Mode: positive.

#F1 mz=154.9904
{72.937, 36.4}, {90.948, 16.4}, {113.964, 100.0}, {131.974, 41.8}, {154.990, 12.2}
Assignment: Reads as inorganic or metal-containing ion. RT 105 s.

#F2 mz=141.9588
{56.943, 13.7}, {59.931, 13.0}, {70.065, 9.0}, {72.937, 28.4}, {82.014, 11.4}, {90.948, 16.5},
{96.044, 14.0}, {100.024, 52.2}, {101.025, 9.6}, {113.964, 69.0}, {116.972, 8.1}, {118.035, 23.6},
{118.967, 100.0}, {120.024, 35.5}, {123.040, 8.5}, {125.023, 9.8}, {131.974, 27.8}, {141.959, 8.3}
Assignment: Reads as inorganic or metal-containing ion. RT 108 s.

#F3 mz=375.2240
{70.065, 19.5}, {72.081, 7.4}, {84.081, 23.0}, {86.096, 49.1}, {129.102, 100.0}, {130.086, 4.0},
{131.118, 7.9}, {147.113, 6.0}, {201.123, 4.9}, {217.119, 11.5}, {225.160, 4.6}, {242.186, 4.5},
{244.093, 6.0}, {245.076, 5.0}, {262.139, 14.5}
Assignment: [M+H]+ of C16H30N4O6; a weak lead is Asp-Lys-Leu, CC(C)CC(NC(=O)C(CCCCN)NC(=O)C(N)CC(=O)O)C(=O)O or something close to it. Likely class: Polypeptides. RT 90 s.
Assigned peaks: 262.139: C10H20N3O5+ (C6H11NO lost); 245.076: C9H13N2O6+ (C7H18N2 lost); 244.093: C9H14N3O5+ (C7H17NO lost); 242.186: C12H24N3O2+ (C4H7NO4 lost); 225.160: C12H21N2O2+ (C4H10N2O4 lost); 217.119: C9H17N2O4+ (C7H14N2O2 lost); 201.123: C9H17N2O3+ (C7H14N2O3 lost); 147.113: C6H15N2O2+; 131.118: C6H15N2O+; 130.086: C6H12NO2+; 129.102: C6H13N2O+; 86.096: C5H12N+; 84.081: C5H10N+; 72.081: C4H10N+; 70.065: C4H8N+

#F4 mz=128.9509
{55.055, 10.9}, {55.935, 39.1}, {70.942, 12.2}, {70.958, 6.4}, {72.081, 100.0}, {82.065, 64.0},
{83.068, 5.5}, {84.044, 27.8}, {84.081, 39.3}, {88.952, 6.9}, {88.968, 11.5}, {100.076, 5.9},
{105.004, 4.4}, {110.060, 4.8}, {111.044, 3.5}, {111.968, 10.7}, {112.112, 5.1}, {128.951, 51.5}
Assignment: Unknown. RT 98 s.

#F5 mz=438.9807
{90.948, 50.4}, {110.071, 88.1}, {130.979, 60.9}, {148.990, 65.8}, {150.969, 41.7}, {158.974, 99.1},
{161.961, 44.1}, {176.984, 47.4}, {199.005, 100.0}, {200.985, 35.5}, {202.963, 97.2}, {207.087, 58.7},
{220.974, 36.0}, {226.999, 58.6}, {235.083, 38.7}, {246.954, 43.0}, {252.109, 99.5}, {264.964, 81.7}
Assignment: Reads as inorganic or metal-containing ion. This scan alone may not settle the call. RT 77 s.

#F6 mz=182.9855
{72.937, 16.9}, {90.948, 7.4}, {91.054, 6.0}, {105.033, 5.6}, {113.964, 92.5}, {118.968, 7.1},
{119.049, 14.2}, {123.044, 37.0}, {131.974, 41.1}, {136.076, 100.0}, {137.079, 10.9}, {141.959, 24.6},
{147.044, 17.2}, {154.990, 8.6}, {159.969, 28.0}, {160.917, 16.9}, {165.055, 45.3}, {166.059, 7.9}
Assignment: Likely iron adduct ion: FeC5H7N2O2+. RT 107 s.

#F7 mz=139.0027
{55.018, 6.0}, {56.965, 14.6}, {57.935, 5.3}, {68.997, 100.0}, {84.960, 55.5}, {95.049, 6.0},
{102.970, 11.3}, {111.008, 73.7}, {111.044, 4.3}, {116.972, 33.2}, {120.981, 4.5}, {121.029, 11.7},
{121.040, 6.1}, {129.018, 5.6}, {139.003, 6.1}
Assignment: Tentative composition C6H3O4+. RT 76 s.
Assigned peaks: 139.003: precursor; 111.008: C5H3O3+ (CO lost); 68.997: C3HO2+ (C3H2O2 lost); 55.018: C3H3O+ (C3O3 lost)

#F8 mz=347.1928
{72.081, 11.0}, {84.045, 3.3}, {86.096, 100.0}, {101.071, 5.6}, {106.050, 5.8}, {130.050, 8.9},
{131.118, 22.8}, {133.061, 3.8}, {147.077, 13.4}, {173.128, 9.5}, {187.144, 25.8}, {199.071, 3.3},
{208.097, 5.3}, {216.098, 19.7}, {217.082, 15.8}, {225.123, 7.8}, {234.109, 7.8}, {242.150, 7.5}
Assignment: [M+H]+ of C14H26N4O6; a weak lead is Ile-Gln-Ser, CCC(C)C(N)C(=O)NC(CCC(N)=O)C(=O)NC(CO)C(=O)O or something close to it. Likely class: Polypeptides. RT 108 s.
Ranked candidates for C14H26N4O6 [M+H]+: Ile-Gln-Ser, CCC(C)C(N)C(=O)NC(CCC(N)=O)C(=O)NC(CO)C(=O)O (13%); Leu-Gln-Ser, CC(C)CC(N)C(=O)NC(CCC(N)=O)C(=O)NC(CO)C(=O)O (12%); not listed (75%)
Assigned peaks: 242.150: C11H20N3O3+ (C3H7NO3 lost); 234.109: C8H16N3O5+ (C6H11NO lost); 225.123: C11H17N2O3+ (C3H10N2O3 lost); 217.082: C8H13N2O5+ (C6H14N2O lost); 216.098: C8H14N3O4+ (C6H13NO2 lost); 208.097: C11H14NO3+ (C3H13N3O3 lost); 187.144: C9H19N2O2+ (C5H8N2O4 lost); 173.128: C8H17N2O2+ (C6H10N2O4 lost); 147.077: C5H11N2O3+; 131.118: C6H15N2O+; 130.050: C5H8NO3+; 106.050: C3H8NO3+; 101.071: C4H9N2O+; 86.096: C5H12N+; 72.081: C4H10N+

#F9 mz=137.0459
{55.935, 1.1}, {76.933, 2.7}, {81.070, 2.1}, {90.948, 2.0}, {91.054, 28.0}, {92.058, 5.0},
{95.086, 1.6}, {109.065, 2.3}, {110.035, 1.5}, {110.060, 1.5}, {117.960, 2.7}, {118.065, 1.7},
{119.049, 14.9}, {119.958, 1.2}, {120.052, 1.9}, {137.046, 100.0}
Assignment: Ion formula C5H5N4O+; adduct and structure open. RT 104 s.

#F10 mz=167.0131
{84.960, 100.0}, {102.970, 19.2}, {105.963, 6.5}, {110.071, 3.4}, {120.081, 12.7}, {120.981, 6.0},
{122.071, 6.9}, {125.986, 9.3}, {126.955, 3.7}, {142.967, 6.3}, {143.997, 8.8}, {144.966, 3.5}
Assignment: Likely calcium adduct ion: CaC5H7N2O2+. RT 105 s.

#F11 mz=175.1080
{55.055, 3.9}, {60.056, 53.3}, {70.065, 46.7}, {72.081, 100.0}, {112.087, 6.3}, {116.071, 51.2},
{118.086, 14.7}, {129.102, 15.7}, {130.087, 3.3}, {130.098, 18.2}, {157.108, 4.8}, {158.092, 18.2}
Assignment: [M+H]+ of C7H14N2O3; a weak lead is Gly-Val, CC(C)C(NC(=O)CN)C(=O)O or something close to it. Likely class: Carboxylic acids and derivatives. RT 79 s.
Ranked candidates for C7H14N2O3 [M+H]+: Gly-Val, CC(C)C(NC(=O)CN)C(=O)O (50%); not listed (50%)
Assigned peaks: 129.102: C6H13N2O+ (CH2O2 lost); 118.086: C5H12NO2+ (C2H3NO lost); 116.071: C5H10NO2+ (C2H5NO lost); 72.081: C4H10N+ (C3H5NO3 lost); 70.065: C4H8N+ (C3H7NO3 lost)

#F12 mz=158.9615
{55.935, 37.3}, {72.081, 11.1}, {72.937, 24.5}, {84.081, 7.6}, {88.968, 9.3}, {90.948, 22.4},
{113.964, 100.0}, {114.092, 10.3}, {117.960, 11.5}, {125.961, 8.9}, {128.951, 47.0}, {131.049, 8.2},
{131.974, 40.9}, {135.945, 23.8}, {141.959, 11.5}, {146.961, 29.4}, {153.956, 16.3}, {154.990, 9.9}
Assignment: Reads as inorganic or metal-containing ion. RT 84 s.

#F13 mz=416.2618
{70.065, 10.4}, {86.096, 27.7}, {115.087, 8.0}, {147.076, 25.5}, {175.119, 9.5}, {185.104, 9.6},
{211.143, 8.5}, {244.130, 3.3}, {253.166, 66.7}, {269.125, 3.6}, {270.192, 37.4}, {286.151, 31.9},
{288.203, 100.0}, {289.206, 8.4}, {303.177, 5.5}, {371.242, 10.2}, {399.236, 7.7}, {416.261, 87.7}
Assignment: [M+H]+ of C17H33N7O5; a weak lead is Ile-Arg-Gln, CCC(C)C(N)C(=O)NC(CCCN=C(N)N)C(=O)NC(CCC(N)=O)C(=O)O or something close to it. Likely class: Polypeptides. RT 85 s.
Assigned peaks: 416.261: precursor; 399.236: C17H31N6O5+ (NH3 lost); 303.177: C11H23N6O4+ (C6H11NO lost); 288.203: C12H26N5O3+ (C5H8N2O2 lost); 286.151: C11H20N5O4+ (C6H14N2O lost); 270.192: C12H24N5O2+ (C5H10N2O3 lost); 253.166: C12H21N4O2+ (C5H13N3O3 lost); 211.143: C11H19N2O2+; 185.104: C7H13N4O2+; 175.119: C6H15N4O2+; 147.076: C5H11N2O3+; 115.087: C5H11N2O+; 86.096: C5H12N+; 70.065: C4H8N+

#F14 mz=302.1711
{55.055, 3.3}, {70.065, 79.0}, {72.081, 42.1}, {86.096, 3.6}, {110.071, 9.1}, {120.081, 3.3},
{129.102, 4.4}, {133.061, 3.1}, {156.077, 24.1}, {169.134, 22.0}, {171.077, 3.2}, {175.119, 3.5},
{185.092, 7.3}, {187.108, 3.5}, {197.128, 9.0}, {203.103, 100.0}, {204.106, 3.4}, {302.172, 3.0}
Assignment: [M+H]+ of C13H23N3O5; a weak lead is Val-Pro-Ser, CC(C)C(N)C(=O)N1CCCC1C(=O)NC(CO)C(=O)O or something close to it. Likely class: Polypeptides. RT 87 s.
Ranked candidates for C13H23N3O5 [M+H]+: Val-Pro-Ser, CC(C)C(N)C(=O)N1CCCC1C(=O)NC(CO)C(=O)O (58%); not listed (42%)
Assigned peaks: 302.172: precursor; 203.103: C8H15N2O4+ (C5H9NO lost); 197.128: C10H17N2O2+ (C3H7NO3 lost); 185.092: C8H13N2O3+ (C5H11NO2 lost); 169.134: C9H17N2O+ (C4H7NO4 lost); 156.077: C6H10N3O2+ (C7H14O3 lost); 129.102: C6H13N2O+ (C7H11NO4 lost); 110.071: C5H8N3+ (C8H16O5 lost); 72.081: C4H10N+; 70.065: C4H8N+

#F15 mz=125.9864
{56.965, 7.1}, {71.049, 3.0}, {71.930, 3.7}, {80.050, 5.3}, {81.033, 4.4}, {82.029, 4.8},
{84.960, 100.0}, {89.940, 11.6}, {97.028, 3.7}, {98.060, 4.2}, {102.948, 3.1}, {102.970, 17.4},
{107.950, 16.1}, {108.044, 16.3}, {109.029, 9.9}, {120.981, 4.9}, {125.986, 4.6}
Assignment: Likely calcium adduct ion: CaC3H4NO2+. RT 86 s.

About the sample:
Source given for the study: Mammalia
MS platform: Q Exactive
Study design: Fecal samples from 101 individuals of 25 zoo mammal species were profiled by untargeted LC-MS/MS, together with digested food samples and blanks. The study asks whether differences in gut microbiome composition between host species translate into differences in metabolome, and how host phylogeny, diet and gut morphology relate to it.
Method: LC-MS/MS, Q Exactive, DDA
Extract: 50% methanol
Material: in vitro digested food
Title: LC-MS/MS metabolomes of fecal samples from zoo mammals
